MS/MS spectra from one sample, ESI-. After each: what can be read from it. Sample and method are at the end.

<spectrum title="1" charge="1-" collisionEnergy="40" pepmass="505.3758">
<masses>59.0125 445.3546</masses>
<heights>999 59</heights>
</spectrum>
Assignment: Tentative composition C27H53O8-. This scan alone may not settle the call. tR 7.9 min.

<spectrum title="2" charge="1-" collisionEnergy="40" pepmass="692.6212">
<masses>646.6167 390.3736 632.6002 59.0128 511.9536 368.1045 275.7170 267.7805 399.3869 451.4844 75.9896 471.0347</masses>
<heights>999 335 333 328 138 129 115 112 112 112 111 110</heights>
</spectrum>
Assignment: Composition C43H82NO5-; not identified further. tR 8.0 min.

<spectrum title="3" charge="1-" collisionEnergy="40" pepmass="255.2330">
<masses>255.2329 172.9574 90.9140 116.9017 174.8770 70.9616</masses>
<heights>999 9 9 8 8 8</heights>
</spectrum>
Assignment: Tentative composition C16H31O2-. This scan alone may not settle the call. tR 7.9 min.

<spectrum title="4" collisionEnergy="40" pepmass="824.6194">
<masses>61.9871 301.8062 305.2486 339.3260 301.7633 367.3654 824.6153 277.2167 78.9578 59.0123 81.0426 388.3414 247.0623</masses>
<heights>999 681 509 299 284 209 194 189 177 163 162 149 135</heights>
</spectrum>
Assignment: Composition C47H87NO8P-; not identified further. This scan alone may not settle the call. tR 7.9 min.

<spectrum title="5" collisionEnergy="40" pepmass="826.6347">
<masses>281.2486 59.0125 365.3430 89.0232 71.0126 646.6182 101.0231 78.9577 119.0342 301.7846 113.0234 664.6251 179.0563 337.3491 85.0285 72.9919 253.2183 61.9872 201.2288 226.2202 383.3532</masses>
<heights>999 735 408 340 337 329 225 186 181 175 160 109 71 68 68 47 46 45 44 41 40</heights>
<annotation>"C18H33O2-" "" "C24H45O2-" "" "" "" "" "" "C4H7O4-" "" "C5H5O3-" "C42H82NO4- loss of C5H7O4P" "" "" "C4H5O2-" "" "" "" "" "" "C24H47O3-"</annotation>
</spectrum>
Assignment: Tentatively the lipid PE 42:2 (C47H90NO8P, [M-H]-). The spectrum may be mixed. tR 7.9 min.

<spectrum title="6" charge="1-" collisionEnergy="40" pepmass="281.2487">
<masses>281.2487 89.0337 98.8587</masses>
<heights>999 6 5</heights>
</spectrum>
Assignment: Tentative composition C18H33O2-. This scan alone may not settle the call. tR 7.9 min.

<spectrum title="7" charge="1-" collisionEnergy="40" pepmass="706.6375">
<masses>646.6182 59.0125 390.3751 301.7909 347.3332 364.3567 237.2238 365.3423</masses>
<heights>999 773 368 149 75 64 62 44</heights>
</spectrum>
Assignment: Composition C44H84NO5-; not identified further. This scan alone may not settle the call. tR 8.0 min.

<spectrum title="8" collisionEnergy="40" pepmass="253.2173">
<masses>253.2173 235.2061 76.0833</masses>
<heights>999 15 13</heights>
<annotation>"C16H29O2- precursor" "C16H27O- loss of H2O" ""</annotation>
</spectrum>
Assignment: Tentative composition C16H29O2-. This scan alone may not settle the call. tR 7.9 min.

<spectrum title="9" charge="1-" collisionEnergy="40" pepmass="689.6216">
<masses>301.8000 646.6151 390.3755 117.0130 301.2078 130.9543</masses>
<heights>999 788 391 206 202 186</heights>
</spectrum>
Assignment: Likely inorganic or metal-containing ion. tR 8.0 min.

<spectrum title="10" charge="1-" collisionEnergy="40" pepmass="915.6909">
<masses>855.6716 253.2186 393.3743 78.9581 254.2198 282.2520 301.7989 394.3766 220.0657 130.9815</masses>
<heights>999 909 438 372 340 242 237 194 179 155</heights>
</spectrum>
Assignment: Composition C51H97NO10P-; not identified further. The selected precursor is its M+1 isotope peak. tR 7.9 min.

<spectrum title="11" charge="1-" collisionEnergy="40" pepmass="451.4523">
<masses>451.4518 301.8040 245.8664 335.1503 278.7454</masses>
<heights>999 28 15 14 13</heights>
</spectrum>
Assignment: Tentative composition C30H59O2-. This scan alone may not settle the call. tR 7.9 min.

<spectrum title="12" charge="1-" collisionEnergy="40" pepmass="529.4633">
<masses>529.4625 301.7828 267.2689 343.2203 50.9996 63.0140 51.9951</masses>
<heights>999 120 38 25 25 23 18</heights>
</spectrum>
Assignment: Tentative composition C35H61O3-. This scan alone may not settle the call. tR 7.9 min.

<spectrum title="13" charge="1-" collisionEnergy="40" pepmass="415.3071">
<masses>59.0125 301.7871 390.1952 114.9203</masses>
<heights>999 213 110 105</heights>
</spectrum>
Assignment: Tentative composition C23H43O6-. tR 7.9 min.

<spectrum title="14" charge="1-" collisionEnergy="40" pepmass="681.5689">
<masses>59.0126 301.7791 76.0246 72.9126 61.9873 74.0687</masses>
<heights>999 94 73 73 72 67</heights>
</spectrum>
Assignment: Tentative composition C41H77O7-. This scan alone may not settle the call. tR 7.9 min.

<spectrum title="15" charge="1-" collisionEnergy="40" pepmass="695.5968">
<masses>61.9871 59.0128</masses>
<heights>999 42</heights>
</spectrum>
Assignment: Likely inorganic or metal-containing ion. tR 7.9 min.

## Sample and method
Organism or sample type: Homo sapiens
Acquired on: Thermo Q Exactive HF hybrid Orbitrap
Preparation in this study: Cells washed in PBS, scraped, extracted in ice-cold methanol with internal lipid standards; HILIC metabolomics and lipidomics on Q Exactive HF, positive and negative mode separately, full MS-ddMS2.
This injection: material: A549 cells; strain: A549; treatment: mock infection (DMEM only); time: 4 days
Title: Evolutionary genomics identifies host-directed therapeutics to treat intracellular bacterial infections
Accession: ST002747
